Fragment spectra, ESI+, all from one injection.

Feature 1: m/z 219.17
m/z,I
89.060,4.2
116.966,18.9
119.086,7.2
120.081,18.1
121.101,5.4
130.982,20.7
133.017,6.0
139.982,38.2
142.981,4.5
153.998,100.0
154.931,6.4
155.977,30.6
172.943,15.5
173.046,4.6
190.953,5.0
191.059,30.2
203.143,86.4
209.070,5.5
No confident match or formula. Eluted at 51 s.

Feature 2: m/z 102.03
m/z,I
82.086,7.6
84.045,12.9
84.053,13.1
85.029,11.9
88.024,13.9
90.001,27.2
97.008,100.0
Small ions: 85.029 C4H5O2+. Eluted at 51 s.

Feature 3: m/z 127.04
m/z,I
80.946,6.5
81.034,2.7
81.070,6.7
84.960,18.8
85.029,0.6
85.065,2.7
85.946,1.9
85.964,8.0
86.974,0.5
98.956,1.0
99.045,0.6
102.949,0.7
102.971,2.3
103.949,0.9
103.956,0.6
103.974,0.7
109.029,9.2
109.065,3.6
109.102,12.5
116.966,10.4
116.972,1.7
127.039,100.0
Small ions: 109.029 C6H5O2+, 81.034 C5H5O+. Eluted at 62 s.

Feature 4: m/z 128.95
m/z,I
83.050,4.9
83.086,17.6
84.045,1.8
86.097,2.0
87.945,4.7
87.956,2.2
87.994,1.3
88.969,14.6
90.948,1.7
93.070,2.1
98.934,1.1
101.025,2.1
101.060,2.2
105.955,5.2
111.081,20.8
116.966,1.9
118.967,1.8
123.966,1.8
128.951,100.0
Unknown. Eluted at 73 s.

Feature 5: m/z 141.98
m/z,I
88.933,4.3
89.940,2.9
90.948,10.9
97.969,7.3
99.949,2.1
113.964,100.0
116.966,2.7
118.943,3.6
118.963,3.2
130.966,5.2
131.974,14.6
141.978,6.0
Reads as inorganic or metal-containing ion. Confidence 0.80. Eluted at 64 s.

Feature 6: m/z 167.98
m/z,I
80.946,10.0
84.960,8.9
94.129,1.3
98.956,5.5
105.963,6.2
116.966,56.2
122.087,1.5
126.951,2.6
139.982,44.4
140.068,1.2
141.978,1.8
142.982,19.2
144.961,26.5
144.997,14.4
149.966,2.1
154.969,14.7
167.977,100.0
Reads as inorganic or metal-containing ion. Confidence 0.80. Eluted at 72 s.

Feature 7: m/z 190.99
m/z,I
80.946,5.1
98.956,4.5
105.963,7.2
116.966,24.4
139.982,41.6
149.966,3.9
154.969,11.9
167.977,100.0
Reads as inorganic or metal-containing ion. Confidence 0.80. Eluted at 69 s.

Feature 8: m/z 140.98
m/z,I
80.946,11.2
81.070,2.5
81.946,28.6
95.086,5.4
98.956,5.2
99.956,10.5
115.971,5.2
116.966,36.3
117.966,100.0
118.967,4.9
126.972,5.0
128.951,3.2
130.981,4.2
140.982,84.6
Reads as inorganic or metal-containing ion. Confidence 0.80. Eluted at 75 s.

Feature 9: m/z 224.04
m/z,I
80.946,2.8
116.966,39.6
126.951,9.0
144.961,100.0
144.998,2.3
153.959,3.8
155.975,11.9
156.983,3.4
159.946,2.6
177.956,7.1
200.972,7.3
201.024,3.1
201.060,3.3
Reads as inorganic or metal-containing ion. Confidence 0.80. Eluted at 61 s.

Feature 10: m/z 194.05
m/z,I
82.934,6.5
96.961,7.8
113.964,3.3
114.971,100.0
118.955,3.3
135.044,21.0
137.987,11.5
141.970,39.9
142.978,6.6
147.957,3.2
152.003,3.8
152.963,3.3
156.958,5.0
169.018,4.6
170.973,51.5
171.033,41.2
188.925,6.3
Probably not a sample metabolite as such: iron adduct ion, FeC8H14N2+. Confidence 0.91. Eluted at 58 s.

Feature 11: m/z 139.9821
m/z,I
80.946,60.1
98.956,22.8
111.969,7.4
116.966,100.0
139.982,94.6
Reads as inorganic or metal-containing ion. Confidence 0.80. Eluted at 74 s.

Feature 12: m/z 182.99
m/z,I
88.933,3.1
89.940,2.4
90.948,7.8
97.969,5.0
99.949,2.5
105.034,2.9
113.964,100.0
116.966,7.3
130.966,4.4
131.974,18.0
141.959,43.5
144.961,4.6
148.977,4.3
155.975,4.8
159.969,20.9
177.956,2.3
Reads as inorganic or metal-containing ion. Confidence 0.80. Eluted at 64 s.

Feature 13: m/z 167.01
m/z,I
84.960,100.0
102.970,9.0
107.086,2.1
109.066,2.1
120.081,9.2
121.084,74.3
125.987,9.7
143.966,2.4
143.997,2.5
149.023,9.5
Reads as inorganic or metal-containing ion. A better scan would help confirm this. Confidence 0.78. Eluted at 52 s.

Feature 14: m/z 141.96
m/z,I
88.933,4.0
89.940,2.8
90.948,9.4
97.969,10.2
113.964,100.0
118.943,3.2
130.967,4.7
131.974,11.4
Reads as inorganic or metal-containing ion. Confidence 0.80. Eluted at 56 s.

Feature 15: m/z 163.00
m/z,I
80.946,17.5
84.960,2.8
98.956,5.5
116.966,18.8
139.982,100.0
Reads as inorganic or metal-containing ion. Confidence 0.80. Eluted at 66 s.

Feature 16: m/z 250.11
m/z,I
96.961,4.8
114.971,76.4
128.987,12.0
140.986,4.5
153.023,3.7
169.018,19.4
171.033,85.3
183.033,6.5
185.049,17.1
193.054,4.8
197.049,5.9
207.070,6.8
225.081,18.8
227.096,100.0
Reads as metal adduct ion. Confidence 0.76. Eluted at 57 s.

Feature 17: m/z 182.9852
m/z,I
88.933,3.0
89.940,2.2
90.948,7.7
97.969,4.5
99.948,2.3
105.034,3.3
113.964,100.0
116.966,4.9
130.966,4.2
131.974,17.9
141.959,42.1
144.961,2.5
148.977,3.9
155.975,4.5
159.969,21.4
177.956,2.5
Reads as inorganic or metal-containing ion. Confidence 0.80. Eluted at 76 s.

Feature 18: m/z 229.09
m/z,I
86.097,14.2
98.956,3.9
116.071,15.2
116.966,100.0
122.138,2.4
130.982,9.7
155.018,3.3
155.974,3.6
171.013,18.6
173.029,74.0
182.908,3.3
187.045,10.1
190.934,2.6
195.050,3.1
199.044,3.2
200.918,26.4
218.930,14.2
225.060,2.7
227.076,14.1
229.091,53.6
Unknown. Eluted at 53 s.

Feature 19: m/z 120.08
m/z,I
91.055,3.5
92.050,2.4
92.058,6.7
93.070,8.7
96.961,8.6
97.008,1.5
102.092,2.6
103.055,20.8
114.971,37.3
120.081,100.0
Small ions: 103.055 C8H7+, 93.070 C7H9+, 92.050 C6H6N+, 91.055 C7H7+. Eluted at 72 s.

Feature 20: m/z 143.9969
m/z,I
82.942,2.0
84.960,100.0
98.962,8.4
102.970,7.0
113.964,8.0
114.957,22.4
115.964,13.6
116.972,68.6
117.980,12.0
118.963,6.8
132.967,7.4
Reads as inorganic or metal-containing ion. Confidence 0.80. Eluted at 71 s.

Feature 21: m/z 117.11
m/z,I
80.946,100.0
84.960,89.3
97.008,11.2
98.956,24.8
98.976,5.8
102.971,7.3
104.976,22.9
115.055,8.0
Reads as inorganic or metal-containing ion. Confidence 0.80. Eluted at 53 s.

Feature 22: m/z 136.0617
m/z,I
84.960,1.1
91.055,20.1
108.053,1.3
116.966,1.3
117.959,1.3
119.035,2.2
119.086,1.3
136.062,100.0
Small ions: 91.055 C7H7+. Often a marker: 91.055 (benzyl or tropylium); isomers are possible. Eluted at 60 s.

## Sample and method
Mass spectrometer: Q Exactive
Preparation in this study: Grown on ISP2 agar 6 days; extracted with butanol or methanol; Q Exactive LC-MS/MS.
Study design: Streptomyces albus J1074 was grown on ISP2 agar for 6 days and extracted with butanol and methanol. An uninoculated ISP2 agar extract serves as the medium blank for metabolite profiling.
Sample metadata: time: 6 days; medium: ISP2 agar; run type: medium control; strain: J1074
Title: Streptomyces albus J1074
MassIVE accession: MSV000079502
